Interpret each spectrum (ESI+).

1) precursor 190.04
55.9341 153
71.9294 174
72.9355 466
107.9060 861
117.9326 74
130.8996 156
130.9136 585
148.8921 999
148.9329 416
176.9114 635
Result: Likely inorganic or metal-containing ion. A better scan would help confirm this. Confidence 0.78. tR 3 s.

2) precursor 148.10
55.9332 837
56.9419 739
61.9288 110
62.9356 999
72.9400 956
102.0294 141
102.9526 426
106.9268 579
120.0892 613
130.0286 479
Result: Likely inorganic or metal-containing ion. A better scan would help confirm this. Confidence 0.78. tR 3 s.

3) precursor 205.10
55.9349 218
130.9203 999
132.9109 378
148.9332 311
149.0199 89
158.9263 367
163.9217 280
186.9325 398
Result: Likely inorganic or metal-containing ion. A better scan would help confirm this. Confidence 0.78. tR 4 s.

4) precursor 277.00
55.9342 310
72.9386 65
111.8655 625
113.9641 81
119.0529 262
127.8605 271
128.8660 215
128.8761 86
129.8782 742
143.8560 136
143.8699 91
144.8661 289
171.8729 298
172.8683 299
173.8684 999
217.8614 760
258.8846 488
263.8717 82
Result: Likely inorganic or metal-containing ion. Confidence 0.80. tR 4 s.

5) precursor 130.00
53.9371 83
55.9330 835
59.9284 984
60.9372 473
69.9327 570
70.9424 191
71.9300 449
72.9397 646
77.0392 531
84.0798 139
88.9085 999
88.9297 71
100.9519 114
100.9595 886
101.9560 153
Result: Likely inorganic or metal-containing ion. Confidence 0.80. tR 4 s.

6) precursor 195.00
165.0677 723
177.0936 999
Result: Likely inorganic or metal-containing ion. A better scan would help confirm this. Confidence 0.78. tR 5 s.

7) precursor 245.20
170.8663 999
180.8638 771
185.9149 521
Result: Likely inorganic or metal-containing ion. A better scan would help confirm this. Confidence 0.78. tR 5 s.

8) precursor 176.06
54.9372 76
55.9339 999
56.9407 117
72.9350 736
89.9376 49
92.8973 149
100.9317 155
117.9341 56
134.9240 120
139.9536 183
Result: Likely inorganic or metal-containing ion. Confidence 0.80. tR 6 s.

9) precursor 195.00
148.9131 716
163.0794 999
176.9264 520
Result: Likely inorganic or metal-containing ion. A better scan would help confirm this. Confidence 0.78. tR 7 s.

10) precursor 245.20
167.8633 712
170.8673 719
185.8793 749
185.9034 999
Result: Likely inorganic or metal-containing ion. A better scan would help confirm this. Confidence 0.78. tR 7 s.

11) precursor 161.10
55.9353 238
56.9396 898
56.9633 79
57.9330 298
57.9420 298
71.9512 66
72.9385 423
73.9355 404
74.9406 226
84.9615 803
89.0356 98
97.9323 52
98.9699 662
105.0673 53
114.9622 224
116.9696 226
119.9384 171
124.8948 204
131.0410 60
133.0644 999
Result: Likely inorganic or metal-containing ion. Confidence 0.80. tR 9 s.

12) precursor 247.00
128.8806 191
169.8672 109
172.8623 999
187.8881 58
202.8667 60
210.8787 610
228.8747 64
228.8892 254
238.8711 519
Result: Likely inorganic or metal-containing ion. Confidence 0.80. tR 10 s.

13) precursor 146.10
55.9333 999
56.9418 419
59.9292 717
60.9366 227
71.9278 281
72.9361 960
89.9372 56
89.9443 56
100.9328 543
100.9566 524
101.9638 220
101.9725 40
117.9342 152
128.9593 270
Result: Likely inorganic or metal-containing ion. Confidence 0.80. tR 12 s.

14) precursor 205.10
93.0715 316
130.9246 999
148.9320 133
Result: Likely inorganic or metal-containing ion. A better scan would help confirm this. Confidence 0.78. tR 12 s.

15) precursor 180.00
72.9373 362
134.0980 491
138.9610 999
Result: Likely inorganic or metal-containing ion. A better scan would help confirm this. Confidence 0.78. tR 12 s.

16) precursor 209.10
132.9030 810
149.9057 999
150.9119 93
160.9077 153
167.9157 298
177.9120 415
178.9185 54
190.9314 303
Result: Likely inorganic or metal-containing ion. Confidence 0.80. tR 13 s.

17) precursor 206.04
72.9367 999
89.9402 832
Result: Likely inorganic or metal-containing ion. A better scan would help confirm this. Confidence 0.78. The spectrum may be mixed. tR 14 s.

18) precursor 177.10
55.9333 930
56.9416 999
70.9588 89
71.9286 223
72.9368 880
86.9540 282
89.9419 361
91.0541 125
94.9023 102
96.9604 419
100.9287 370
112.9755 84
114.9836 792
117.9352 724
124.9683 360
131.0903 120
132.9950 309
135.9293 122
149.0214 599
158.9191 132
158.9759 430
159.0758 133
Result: Likely inorganic or metal-containing ion. Confidence 0.80. tR 14 s.

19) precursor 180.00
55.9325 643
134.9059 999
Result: Likely inorganic or metal-containing ion. A better scan would help confirm this. Confidence 0.78. tR 15 s.

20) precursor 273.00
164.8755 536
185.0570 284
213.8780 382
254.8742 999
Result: Likely inorganic or metal-containing ion. A better scan would help confirm this. Confidence 0.78. tR 16 s.

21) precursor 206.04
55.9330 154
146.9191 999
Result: Likely inorganic or metal-containing ion. A better scan would help confirm this. Confidence 0.78. tR 16 s.

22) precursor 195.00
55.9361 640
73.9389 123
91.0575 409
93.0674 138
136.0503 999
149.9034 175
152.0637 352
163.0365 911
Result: Likely inorganic or metal-containing ion. A better scan would help confirm this. Confidence 0.78. tR 20 s.

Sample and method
Mass spectrometer: ABI Sciex 5600 TripleTOF
Run type: standard
This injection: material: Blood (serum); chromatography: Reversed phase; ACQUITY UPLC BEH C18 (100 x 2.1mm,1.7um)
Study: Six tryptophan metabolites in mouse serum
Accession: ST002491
